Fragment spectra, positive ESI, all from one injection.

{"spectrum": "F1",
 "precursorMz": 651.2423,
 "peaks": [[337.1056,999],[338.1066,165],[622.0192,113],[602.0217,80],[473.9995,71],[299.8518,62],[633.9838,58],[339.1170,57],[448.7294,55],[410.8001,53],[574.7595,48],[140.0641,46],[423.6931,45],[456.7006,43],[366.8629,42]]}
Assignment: Formula candidates: C35H39O12+ 0.11. It comes off at 31 s.

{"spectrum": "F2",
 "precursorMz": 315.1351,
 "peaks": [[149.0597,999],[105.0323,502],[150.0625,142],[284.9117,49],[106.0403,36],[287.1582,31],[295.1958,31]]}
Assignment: Formula candidates: C17H19N2O4+ 0.37. It comes off at 101 s.

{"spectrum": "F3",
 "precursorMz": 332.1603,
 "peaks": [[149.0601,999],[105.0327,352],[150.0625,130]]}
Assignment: Likely formula C16H23ClO4 ([M+NH4]+, ion C16H27ClNO4+). It comes off at 110 s.
Structure candidates for C16H23ClO4 [M+NH4]+, most likely first: O=C(OCCOCCOCCCCCCl)c1ccccc1 (in silico), p=21% | something else, p=79%
Annotated peaks: 149.0601 C9H9O2+ | 105.0327 C7H5O+

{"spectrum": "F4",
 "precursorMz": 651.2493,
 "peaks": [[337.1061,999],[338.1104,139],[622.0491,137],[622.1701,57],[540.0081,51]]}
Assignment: Formula candidates: C28H43O17+ 0.13. It comes off at 121 s.

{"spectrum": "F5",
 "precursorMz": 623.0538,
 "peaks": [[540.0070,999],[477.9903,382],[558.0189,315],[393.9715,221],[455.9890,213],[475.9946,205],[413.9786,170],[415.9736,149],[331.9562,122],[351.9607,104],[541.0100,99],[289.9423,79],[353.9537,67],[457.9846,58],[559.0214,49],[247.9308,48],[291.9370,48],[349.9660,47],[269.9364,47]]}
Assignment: Formula candidates: C17H25N2O19P2+ 0.10. It comes off at 195 s.

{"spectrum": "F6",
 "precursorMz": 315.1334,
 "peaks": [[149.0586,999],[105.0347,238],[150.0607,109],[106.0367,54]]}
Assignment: Ion formula probably C16H24ClO4+. This ion alone may not settle the call. It comes off at 231 s.
Annotated peaks: 149.0586 C9H9O2+ | 105.0347 C7H5O+

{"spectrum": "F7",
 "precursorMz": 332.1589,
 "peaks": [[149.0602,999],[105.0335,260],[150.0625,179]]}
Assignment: Formula candidates: C17H22N3O4+ 0.13. It comes off at 236 s.

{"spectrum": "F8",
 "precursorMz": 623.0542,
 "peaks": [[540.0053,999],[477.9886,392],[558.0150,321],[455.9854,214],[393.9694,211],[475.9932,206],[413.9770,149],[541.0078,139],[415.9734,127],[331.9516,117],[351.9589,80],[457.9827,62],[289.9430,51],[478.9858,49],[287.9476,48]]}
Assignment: Formula candidates: C17H25N2O19P2+ 0.11. It comes off at 290 s.

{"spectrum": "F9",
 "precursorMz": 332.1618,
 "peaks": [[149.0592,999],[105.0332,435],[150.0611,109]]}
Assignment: Formula candidates: C15H27NO5P+ 0.26. It comes off at 297 s.

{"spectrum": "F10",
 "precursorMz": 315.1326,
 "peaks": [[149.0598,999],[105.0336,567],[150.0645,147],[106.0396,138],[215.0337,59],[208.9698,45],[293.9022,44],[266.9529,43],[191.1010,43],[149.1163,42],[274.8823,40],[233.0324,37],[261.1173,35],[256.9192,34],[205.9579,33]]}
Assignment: Formula candidates: C17H19N2O4+ 0.35. It comes off at 386 s.

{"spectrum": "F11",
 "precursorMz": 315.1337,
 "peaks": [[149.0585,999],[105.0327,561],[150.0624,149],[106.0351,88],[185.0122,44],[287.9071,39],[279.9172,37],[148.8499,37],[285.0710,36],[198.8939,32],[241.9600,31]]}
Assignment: Formula candidates: C17H19N2O4+ 0.55. If right, neutral C17H18N2O4, [M+H]+. Under C17H19N2O4+: fragment formulas: 149.0585 C9H9O2+, 105.0327 C7H5O+. It comes off at 420 s.

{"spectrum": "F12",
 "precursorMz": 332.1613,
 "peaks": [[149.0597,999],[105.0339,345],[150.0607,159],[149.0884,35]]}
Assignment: Likely formula C16H23ClO4 ([M+NH4]+, ion C16H27ClNO4+). It comes off at 427 s.
Structure candidates for C16H23ClO4 [M+NH4]+, most likely first: O=C(OCCOCCOCCCCCCl)c1ccccc1 (in silico), p=21% | something else, p=79%
Annotated peaks: 149.0597 C9H9O2+ | 105.0339 C7H5O+

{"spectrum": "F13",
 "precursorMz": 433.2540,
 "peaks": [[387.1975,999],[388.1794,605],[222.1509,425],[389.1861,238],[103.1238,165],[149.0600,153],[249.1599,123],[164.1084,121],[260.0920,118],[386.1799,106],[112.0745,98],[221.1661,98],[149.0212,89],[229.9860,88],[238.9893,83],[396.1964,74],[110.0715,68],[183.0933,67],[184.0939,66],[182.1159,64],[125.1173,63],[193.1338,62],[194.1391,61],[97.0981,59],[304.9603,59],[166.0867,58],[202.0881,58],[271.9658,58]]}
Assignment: Formula candidates: C20H37N2O8+ 0.14. Low-mass fragments fit 103.1238 C5H15N2+. It comes off at 482 s.

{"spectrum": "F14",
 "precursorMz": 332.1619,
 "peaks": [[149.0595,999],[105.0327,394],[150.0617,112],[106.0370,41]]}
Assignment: Formula candidates: C17H22N3O4+ 0.24. It comes off at 556 s.

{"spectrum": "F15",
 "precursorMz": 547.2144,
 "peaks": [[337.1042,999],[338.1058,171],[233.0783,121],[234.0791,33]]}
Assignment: Formula candidates: C23H35N2O13+ 0.09. It comes off at 561 s.

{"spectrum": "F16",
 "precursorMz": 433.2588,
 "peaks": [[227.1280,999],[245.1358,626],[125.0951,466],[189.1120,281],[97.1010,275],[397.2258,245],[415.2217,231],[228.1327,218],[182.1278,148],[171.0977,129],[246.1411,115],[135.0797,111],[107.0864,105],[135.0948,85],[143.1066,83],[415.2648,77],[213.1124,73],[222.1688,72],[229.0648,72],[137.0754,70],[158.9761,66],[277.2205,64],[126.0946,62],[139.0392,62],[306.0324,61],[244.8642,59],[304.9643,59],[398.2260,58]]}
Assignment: Low-mass fragments fit 107.0864 C8H11+, 97.1010 C7H13+. It comes off at 589 s.

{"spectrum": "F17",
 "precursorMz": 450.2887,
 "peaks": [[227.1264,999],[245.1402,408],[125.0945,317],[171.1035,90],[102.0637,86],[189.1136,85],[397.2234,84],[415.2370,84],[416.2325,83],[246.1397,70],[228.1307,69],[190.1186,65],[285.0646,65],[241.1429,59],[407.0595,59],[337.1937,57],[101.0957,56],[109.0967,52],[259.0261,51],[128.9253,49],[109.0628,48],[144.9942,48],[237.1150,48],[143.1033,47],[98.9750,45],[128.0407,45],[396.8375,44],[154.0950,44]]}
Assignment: Formula candidates: C22H44NO6S+ 0.16. It comes off at 589 s.

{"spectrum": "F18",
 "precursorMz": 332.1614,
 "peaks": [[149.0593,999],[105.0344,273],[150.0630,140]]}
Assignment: Ion formula probably C16H27ClNO4+. The call may need more than this one scan. It comes off at 591 s.
Structure candidates for C16H23ClO4 [M+NH4]+, most likely first: O=C(OCCOCCOCCCCCCl)c1ccccc1 (in silico), p=10% | something else, p=90%
Annotated peaks: 149.0593 C9H9O2+ | 105.0344 C7H5O+

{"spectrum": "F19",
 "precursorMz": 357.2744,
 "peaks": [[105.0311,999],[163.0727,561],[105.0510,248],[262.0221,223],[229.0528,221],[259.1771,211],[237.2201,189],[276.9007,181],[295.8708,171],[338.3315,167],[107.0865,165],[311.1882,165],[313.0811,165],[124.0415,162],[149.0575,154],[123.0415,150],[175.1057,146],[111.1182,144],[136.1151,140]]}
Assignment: Formula candidates: C19H37N2O4+ 0.20. Low-mass fragments fit 111.1182 C8H15+, 107.0865 C8H11+. It comes off at 666 s.

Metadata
Species named by the depositors: Colostethus panamansis
Acquired on: maXis
Extract: ethyl acetate
Setting: ventral skin
Medium: R2A broth
Title: 3D molecular cartography of the Panamanian rocket frog Colostethus panamansis (Dendrobatidae)
Keywords: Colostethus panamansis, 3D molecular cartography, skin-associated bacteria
